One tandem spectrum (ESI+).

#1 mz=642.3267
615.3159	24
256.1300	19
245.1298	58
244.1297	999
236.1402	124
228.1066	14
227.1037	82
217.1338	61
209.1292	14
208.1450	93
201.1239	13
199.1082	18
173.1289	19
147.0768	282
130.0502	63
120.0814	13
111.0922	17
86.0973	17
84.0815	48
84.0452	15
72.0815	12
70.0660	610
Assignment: Low-mass fragments fit 147.0768 C5H11N2O3+, 130.0502 C5H8NO3+. No formula scored well. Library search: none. Retention 8.2 min.

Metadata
Organism or sample type: Pseudomonas vranovensis
Mass spectrometer: Q Exactive
Preparation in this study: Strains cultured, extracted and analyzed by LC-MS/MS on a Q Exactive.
Strain: T-26
Title: Tiny Earth JGI strains Batch 1
Tags: Tiny Earth, JGI, Antibiotic Discovery
